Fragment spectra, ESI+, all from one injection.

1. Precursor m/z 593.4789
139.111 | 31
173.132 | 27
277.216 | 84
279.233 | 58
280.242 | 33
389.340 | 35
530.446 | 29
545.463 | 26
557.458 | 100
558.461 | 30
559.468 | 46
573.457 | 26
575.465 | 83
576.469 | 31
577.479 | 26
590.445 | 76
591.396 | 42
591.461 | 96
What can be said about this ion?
Ion formula C36H65O6+; adduct and structure open. This scan alone may not settle the call. Retention 334 s.

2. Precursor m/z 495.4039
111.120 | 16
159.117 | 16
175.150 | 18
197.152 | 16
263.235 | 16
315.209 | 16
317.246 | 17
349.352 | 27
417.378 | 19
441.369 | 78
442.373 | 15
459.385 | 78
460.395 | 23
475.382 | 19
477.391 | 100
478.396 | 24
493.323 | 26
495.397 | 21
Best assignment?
Best ion formula, uncertain: C30H55O5+. Retention 335 s.

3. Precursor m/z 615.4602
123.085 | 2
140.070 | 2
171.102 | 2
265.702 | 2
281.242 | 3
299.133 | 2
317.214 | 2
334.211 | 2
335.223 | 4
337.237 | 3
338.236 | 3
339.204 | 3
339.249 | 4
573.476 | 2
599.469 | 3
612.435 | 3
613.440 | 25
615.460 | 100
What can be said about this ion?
Best ion formula, uncertain: C38H63O6+. This scan alone may not settle the call. Retention 335 s.

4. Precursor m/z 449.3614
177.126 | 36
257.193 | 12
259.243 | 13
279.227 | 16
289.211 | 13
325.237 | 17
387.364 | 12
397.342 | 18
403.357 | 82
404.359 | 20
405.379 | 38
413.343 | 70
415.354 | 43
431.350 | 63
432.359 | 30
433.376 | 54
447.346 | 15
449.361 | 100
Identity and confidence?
Best ion formula, uncertain: C28H49O4+. This scan alone may not settle the call. Retention 336 s.

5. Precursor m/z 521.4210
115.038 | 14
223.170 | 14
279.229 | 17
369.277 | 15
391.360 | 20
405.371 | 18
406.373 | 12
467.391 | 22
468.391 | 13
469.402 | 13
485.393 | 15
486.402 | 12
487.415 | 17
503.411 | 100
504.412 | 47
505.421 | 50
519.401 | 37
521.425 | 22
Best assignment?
Best ion formula, uncertain: C32H57O5+. This scan alone may not settle the call. Retention 338 s.
Candidates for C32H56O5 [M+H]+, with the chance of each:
CCCCCCCCOC(=O)CCC(C)C1CCC2C3C(O)CC4CC(O)CCC4(C)C3CC(O)C12C: 6%
CC(C)CCCCCOC(=O)CCC(C)C1CCC2C3C(O)CC4CC(O)CCC4(C)C3CC(O)C12C: 4%
not listed: 90%
Annotated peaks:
115.038: C5H7O3+
223.170: C14H23O2+
279.229: C18H31O2+
405.371: C27H49O2+
485.393: C32H53O3+ loss of 2 H2O
503.411: C32H55O4+ loss of H2O

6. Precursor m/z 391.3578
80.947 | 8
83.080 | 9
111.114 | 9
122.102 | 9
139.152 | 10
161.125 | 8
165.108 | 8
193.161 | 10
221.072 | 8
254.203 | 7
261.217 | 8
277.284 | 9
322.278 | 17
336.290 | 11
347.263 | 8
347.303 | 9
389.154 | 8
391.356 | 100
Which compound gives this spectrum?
Best ion formula, uncertain: C26H47O2+. This scan alone may not settle the call. Retention 338 s.

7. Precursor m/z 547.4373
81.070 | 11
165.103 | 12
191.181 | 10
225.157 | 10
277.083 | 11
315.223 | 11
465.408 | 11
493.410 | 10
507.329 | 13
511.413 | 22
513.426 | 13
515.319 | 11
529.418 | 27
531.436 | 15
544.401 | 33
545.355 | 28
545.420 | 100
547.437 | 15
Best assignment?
Neutral losses: 2 H2O to 511.413. Low-mass fragments fit 81.070 C6H9+. No formula scored well. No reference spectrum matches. Retention 338 s.

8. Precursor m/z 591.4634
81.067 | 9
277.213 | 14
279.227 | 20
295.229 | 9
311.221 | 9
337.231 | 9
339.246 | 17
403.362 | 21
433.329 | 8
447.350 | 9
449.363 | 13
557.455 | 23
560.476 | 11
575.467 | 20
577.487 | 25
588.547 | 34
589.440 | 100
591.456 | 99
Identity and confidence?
Best ion formula, uncertain: C36H63O6+. This scan alone may not settle the call. Retention 339 s.

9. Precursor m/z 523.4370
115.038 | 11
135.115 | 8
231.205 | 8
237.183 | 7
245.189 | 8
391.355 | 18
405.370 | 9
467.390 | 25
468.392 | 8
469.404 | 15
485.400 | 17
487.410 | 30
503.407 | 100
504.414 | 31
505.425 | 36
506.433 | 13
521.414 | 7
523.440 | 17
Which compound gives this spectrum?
Best ion formula, uncertain: C32H59O5+. This scan alone may not settle the call. Retention 339 s.
Annotated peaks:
115.038: C5H7O3+
135.115: C10H15+
237.183: C15H25O2+
245.189: C17H25O+
391.355: C26H47O2+
405.370: C27H49O2+
469.404: C32H53O2+ loss of 3 H2O
487.410: C32H55O3+ loss of 2 H2O
505.425: C32H57O4+ loss of H2O

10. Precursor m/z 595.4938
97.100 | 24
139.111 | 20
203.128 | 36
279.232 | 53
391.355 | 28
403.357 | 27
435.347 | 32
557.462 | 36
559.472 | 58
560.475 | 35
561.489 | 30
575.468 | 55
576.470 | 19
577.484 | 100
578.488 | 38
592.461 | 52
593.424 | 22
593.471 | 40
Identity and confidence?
Best ion formula, uncertain: C36H67O6+. Retention 340 s.
Annotated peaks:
97.100: C7H13+
139.111: C9H15O+
203.128: C10H19O4+
279.232: C18H31O2+
391.355: C26H47O2+
403.357: C27H47O2+
435.347: C27H47O4+
559.472: C36H63O4+ loss of 2 H2O
577.484: C36H65O5+ loss of H2O

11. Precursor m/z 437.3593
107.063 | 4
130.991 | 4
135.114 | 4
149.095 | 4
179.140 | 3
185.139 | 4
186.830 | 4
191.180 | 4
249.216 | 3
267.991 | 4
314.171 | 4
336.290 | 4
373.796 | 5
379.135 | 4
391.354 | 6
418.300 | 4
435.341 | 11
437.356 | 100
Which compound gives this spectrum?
Best ion formula, uncertain: C27H49O4+. This scan alone may not settle the call. Retention 340 s.

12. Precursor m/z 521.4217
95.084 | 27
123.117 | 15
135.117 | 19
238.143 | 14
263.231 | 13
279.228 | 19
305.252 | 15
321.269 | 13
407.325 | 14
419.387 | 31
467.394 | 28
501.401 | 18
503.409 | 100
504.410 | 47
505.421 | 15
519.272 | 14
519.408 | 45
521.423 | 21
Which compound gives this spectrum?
Best ion formula, uncertain: C32H57O5+. This scan alone may not settle the call. Retention 340 s.
Candidates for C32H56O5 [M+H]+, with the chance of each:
CCCCCCCCOC(=O)CCC(C)C1CCC2C3C(O)CC4CC(O)CCC4(C)C3CC(O)C12C: 6%
CC(C)CCCCCOC(=O)CCC(C)C1CCC2C3C(O)CC4CC(O)CCC4(C)C3CC(O)C12C: 4%
not listed: 90%
Annotated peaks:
95.084: C7H11+
123.117: C9H15+
135.117: C10H15+
279.228: C18H31O2+
407.325: C29H43O+
419.387: C28H51O2+
503.409: C32H55O4+ loss of H2O

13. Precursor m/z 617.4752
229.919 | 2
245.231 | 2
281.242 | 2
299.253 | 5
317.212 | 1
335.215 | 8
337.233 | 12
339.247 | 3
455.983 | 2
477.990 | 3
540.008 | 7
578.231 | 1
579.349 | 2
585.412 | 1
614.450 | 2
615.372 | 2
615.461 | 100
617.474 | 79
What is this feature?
Ion C36H66NaO6+, likely [M+Na]+ of C36H66O6; structure open. Retention 341 s.

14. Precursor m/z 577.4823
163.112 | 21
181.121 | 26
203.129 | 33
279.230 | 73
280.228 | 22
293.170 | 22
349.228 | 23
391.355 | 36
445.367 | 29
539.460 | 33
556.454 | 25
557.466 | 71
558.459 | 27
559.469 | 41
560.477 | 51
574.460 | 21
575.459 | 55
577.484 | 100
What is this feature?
Best ion formula, uncertain: C36H65O5+. This scan alone may not settle the call. Retention 341 s.
Annotated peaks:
163.112: C11H15O+
181.121: C11H17O2+
279.230: C18H31O2+
293.170: C17H25O4+
391.355: C26H47O2+
445.367: C29H49O3+
539.460: C33H63O5+ loss of C3H2
559.469: C36H63O4+ loss of H2O
577.484: C36H65O5+ (precursor)

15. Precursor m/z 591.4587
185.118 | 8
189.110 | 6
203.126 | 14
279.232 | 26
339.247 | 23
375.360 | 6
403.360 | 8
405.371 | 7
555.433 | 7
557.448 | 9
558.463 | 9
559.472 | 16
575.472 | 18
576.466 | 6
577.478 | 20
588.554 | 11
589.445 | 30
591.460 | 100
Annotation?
Best ion formula, uncertain: C36H63O6+. This scan alone may not settle the call. Retention 341 s.

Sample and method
Source: Homo sapiens
Instrument: maXis
Dataset: DrugMetabolism
